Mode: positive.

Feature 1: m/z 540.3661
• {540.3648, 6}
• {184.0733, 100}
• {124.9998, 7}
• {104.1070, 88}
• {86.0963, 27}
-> Ion C26H55NO8P+, likely [M+H]+ of C26H54NO8P; structure open. Class: Glycerophospholipids. Confidence 0.94. Eluted at 5.3 min.
Fragment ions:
  540.3648 precursor
  184.0733 C5H15NO4P+
  124.9998 C2H6O4P+
  104.1070 C5H14NO+
  86.0963 C5H12N+

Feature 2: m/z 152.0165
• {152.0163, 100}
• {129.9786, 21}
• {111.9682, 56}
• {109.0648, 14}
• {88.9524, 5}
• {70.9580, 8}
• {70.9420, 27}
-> Likely inorganic or metal-containing ion. Confidence 0.80. Eluted at 3.3 min.

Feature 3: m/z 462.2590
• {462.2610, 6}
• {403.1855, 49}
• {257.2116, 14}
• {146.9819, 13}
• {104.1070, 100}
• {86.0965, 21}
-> Probably LPC 12:0, C20H42NO7P, as [M+Na]+. Confidence 0.74. Eluted at 5.0 min.
Fragment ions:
  462.2610 precursor
  403.1855 C17H33NaO7P+
  257.2116 C15H29O3+
  146.9819 C2H5NaO4P+
  104.1070 C5H14NO+
  86.0965 C5H12N+

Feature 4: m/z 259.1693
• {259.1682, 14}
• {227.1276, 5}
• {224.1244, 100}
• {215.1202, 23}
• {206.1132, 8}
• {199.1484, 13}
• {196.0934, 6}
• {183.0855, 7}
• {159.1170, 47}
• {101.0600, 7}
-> Precursor loses C2H4O2 to 199.1484. By mass alone: 159.1170 C12H15+, 101.0600 C5H9O2+. Formula: undetermined. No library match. Eluted at 4.9 min.

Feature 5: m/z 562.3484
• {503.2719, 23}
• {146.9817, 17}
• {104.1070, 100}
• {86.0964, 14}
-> Tentatively the lipid LPC 18:0;O (C26H54NO8P, [M+Na]+). Confidence 0.88. Eluted at 5.3 min.
Fragment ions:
  146.9817 C2H5NaO4P+
  104.1070 C5H14NO+
  86.0964 C5H12N+

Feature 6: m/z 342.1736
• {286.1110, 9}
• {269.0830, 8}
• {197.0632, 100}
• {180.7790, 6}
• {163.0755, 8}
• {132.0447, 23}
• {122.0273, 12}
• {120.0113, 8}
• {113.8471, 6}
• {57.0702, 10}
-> Ion C17H28NO4S+, likely [M+H]+ of C17H27NO4S; structure open. Class: Carboxylic acids and derivatives. Confidence 0.74. Eluted at 4.6 min.
Fragment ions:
  286.1110 C13H20NO4S+
  197.0632 C10H13O2S+
  163.0755 C10H11O2+
  132.0447 C8H6NO+
  122.0273 C3H8NO2S+
  120.0113 C3H6NO2S+
  57.0702 C4H9+
Possible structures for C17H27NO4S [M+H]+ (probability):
  CC(C)(C)c1cc(C(C)(C)C)c(SCC(N)C(=O)O)c(O)c1O 9%
  CC(C)(C)c1cc(O)c(C(C)(C)C)c(SCC(N)C(=O)O)c1O (in silico) 3%
  other 88%

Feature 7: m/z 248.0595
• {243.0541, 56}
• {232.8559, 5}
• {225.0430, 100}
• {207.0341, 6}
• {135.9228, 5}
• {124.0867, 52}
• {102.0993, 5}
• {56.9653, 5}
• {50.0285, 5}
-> Likely siloxane background ion. Confidence 0.95. Eluted at 4.2 min.

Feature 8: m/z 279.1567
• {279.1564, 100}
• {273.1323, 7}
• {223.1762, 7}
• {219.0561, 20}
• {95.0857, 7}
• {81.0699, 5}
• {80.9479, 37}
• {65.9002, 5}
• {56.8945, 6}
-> By mass alone: 95.0857 C7H11+, 81.0699 C6H9+. Formula: undetermined. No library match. Eluted at 4.9 min.

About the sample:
Species: Homo sapiens
MS platform: Q Exactive
Sampling clock time: 5:20
Extract: methanol-water (4:1)
Time: Visit1
Method: C18 positive mode Q Exactive
Clinical group: sleep deprivation
Material: blood plasma
Data set: ONR Primary - Human-Plasma
